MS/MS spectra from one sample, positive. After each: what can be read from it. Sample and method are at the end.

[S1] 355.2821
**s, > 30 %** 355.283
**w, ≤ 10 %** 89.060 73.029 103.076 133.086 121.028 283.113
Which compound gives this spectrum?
Likely 2-[2-(2-tridecoxyethoxy)ethoxy]ethanol, CCCCCCCCCCCCCOCCOCCOCCO or a close isomer (C19H40O4, [M+Na]+). Retention time: 4.1 min.
Peak assignments: 355.283 C19H40NaO4+ precursor | 103.076 C5H11O2+ | 73.029 C3H5O2+
Possible structures for C19H40O4 [M+Na]+ (probability): 2-[2-(2-tridecoxyethoxy)ethoxy]ethanol, CCCCCCCCCCCCCOCCOCCOCCO: 70% | none of these: 30%

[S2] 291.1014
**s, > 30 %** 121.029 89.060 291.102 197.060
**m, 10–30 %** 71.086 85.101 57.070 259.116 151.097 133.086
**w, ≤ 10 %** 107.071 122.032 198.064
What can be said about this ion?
Ion C19H15O3+, likely [M+H]+ of C19H14O3; structure open. Retention time: 4.1 min.

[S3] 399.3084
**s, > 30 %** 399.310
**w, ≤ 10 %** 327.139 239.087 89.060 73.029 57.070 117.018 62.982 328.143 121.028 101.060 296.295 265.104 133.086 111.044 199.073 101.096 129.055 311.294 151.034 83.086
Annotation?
Low-mass fragments fit 89.060 C4H9O2+, 83.086 C6H11+, 73.029 C3H5O2+, 57.070 C4H9+. Often a marker: 89.060 (polyethylene glycol unit); isomers are possible. No confident formula. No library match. Retention time: 4.1 min.

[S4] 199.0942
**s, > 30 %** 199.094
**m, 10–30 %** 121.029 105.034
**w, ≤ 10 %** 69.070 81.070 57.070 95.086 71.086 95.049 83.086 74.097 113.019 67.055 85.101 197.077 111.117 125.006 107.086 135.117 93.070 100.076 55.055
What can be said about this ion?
Low-mass fragments fit 85.101 C6H13+, 83.086 C6H11+, 71.086 C5H11+, 69.070 C5H9+, 57.070 C4H9+, 55.055 C4H7+. No confident formula. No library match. Retention time: 4.2 min.

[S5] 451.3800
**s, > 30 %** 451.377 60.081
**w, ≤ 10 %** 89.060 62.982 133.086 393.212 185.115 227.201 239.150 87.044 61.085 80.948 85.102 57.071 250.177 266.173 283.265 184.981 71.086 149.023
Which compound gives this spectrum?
Low-mass fragments fit 89.060 C4H9O2+, 60.081 C3H10N+. Often a marker: 89.060 (polyethylene glycol unit); isomers are possible. No confident formula. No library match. Retention time: 4.2 min.

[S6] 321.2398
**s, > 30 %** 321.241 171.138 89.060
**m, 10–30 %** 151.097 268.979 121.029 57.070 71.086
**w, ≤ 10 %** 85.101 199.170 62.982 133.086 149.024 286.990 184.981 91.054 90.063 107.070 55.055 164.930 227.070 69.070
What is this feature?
Low-mass fragments fit 107.070 C4H11O3+, 91.054 C7H7+, 89.060 C4H9O2+, 85.101 C6H13+, 71.086 C5H11+, 57.070 C4H9+, 55.055 C4H7+. Often a marker: 89.060 (polyethylene glycol unit); isomers are possible. No confident formula. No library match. Retention time: 4.2 min.

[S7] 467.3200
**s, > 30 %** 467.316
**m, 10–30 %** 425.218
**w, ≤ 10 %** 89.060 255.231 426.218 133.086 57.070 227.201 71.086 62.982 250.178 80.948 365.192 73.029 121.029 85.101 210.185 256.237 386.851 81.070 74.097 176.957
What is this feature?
Low-mass fragments fit 89.060 C4H9O2+, 85.101 C6H13+, 81.070 C6H9+, 74.097 C4H12N+, 73.029 C3H5O2+, 71.086 C5H11+, 57.070 C4H9+. Often a marker: 89.060 (polyethylene glycol unit); isomers are possible. No confident formula. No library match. Retention time: 4.2 min.

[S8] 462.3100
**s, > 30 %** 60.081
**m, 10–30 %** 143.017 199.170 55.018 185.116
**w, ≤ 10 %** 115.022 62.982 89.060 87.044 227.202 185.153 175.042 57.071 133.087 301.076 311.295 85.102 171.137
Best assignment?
Low-mass fragments fit 60.081 C3H10N+, 55.018 C3H3O+. No confident formula. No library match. Retention time: 4.2 min.

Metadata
MS platform: Q Exactive
Run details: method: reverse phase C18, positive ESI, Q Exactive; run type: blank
Dataset: ABX 3D Mouse Plates 1-16
Tags: 3DMouse
